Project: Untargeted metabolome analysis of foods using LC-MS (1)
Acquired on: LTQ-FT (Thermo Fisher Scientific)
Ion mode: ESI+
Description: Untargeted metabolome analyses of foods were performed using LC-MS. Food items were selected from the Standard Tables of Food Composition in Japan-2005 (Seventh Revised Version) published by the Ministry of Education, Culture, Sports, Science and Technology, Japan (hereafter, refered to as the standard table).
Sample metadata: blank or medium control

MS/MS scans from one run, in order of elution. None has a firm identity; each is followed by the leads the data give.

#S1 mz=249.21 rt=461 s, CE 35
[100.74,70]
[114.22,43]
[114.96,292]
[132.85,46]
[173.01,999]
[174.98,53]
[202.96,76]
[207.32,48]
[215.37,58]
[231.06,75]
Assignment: Best ion formula, uncertain: C13H29O4+. The call may need more than this one scan.

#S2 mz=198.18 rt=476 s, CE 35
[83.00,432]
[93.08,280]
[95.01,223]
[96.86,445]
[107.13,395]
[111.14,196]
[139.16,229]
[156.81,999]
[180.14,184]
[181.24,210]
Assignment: Best ion formula, uncertain: C12H24NO+. The call may need more than this one scan.

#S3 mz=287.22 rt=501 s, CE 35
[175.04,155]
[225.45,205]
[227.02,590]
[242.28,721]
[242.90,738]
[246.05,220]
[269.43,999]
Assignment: Best ion formula, uncertain: C16H31O4+. The call may need more than this one scan.

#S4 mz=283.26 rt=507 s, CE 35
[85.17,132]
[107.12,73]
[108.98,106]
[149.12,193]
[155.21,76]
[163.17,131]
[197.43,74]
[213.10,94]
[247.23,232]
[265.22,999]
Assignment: Best ion formula, uncertain: C18H35O2+. The call may need more than this one scan.

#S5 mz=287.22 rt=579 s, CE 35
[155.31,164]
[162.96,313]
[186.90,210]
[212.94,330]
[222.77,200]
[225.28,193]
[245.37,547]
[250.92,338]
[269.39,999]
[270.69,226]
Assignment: Best ion formula, uncertain: C16H31O4+. The call may need more than this one scan.

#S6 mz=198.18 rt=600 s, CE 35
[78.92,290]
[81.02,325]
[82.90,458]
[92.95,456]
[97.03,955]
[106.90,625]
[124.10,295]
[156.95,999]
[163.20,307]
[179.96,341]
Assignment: Best ion formula, uncertain: C12H24NO+. The call may need more than this one scan.

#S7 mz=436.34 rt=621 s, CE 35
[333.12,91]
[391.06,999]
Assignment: Best ion formula, uncertain: C26H46NO4+. The call may need more than this one scan.

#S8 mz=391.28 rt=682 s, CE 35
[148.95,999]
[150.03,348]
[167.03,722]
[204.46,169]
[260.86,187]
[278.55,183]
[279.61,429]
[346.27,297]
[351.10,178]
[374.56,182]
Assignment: Best ion formula, uncertain: C24H39O4+. The call may need more than this one scan.

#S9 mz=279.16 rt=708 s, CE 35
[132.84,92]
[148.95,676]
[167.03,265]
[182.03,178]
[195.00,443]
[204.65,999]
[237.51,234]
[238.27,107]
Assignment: Best ion formula, uncertain: C16H23O4+. The call may need more than this one scan.

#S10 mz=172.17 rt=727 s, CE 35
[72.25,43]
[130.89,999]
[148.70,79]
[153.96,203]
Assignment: Best ion formula, uncertain: C10H22NO+. The call may need more than this one scan.

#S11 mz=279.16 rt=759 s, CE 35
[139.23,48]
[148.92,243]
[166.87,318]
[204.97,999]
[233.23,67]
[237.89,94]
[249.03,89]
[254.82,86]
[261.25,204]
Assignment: Best ion formula, uncertain: C16H23O4+. The call may need more than this one scan.

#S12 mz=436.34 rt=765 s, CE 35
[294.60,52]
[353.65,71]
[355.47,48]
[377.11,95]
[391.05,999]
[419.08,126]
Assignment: Best ion formula, uncertain: C26H46NO4+. The call may need more than this one scan.

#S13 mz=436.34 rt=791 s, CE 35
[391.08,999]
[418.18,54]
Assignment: Best ion formula, uncertain: C26H46NO4+. The call may need more than this one scan.

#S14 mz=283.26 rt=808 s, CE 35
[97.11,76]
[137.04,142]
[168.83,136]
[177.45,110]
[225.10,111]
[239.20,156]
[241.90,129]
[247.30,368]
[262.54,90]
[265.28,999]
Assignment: Best ion formula, uncertain: C18H35O2+. The call may need more than this one scan.

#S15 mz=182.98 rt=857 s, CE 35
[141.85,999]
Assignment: Likely inorganic or metal-containing ion. A better scan would help confirm this. Confidence 0.78.

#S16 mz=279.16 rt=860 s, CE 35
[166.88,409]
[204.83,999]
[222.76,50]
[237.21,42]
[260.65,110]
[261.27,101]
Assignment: Best ion formula, uncertain: C16H23O4+. The call may need more than this one scan.

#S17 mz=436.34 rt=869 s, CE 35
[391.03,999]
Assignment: Best ion formula, uncertain: C26H46NO4+. The call may need more than this one scan.

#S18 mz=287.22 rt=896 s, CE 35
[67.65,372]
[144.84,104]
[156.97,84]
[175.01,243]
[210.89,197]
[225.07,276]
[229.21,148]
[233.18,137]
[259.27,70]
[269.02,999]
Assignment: Best ion formula, uncertain: C16H31O4+. The call may need more than this one scan.

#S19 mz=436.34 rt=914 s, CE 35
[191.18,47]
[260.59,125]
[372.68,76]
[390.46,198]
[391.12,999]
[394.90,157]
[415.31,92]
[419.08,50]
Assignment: Best ion formula, uncertain: C26H46NO4+. The call may need more than this one scan.

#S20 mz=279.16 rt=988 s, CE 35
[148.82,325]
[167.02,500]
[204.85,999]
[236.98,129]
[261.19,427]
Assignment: Best ion formula, uncertain: C16H23O4+. The call may need more than this one scan.

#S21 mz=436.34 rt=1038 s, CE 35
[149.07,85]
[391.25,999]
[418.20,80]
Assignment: Best ion formula, uncertain: C26H46NO4+. The call may need more than this one scan.

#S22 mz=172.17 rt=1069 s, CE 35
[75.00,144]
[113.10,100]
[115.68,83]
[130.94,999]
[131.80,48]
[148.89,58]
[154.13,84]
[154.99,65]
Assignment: Best ion formula, uncertain: C10H22NO+. The call may need more than this one scan.

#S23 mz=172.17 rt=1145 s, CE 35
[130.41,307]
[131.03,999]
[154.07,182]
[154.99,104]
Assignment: Best ion formula, uncertain: C10H22NO+. The call may need more than this one scan.

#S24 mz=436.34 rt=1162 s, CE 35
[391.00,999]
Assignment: Best ion formula, uncertain: C26H46NO4+. The call may need more than this one scan.

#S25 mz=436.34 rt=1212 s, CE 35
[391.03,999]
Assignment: Best ion formula, uncertain: C26H46NO4+. The call may need more than this one scan.

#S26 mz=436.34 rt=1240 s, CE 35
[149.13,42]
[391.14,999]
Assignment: Best ion formula, uncertain: C26H46NO4+. The call may need more than this one scan.

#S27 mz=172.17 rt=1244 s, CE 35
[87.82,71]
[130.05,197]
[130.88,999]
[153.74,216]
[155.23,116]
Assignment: Best ion formula, uncertain: C10H22NO+. The call may need more than this one scan.

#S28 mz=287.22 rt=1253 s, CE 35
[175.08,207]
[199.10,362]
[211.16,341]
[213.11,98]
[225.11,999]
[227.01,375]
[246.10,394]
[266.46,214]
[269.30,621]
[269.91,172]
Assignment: Best ion formula, uncertain: C16H31O4+. The call may need more than this one scan. The spectrum may be mixed.

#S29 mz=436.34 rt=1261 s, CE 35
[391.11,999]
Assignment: Best ion formula, uncertain: C26H46NO4+. The call may need more than this one scan.

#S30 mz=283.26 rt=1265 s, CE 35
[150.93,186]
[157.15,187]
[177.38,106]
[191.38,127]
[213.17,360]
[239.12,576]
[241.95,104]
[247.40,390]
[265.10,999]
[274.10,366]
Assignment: Best ion formula, uncertain: C18H35O2+. The call may need more than this one scan.

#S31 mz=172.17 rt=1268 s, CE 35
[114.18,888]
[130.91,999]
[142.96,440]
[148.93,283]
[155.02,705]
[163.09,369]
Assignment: Best ion formula, uncertain: C10H22NO+. The call may need more than this one scan. The spectrum may be mixed.

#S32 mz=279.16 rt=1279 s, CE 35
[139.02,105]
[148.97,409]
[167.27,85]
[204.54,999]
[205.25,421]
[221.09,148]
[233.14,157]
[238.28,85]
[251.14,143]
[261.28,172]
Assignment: Best ion formula, uncertain: C16H23O4+. The call may need more than this one scan.

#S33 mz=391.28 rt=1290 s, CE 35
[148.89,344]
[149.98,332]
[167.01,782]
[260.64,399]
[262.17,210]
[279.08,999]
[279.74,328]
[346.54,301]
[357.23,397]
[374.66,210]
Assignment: Best ion formula, uncertain: C24H39O4+. The call may need more than this one scan.

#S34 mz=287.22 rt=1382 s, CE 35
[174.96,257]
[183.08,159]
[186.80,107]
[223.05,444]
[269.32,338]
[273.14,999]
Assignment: Best ion formula, uncertain: C16H31O4+. The call may need more than this one scan.
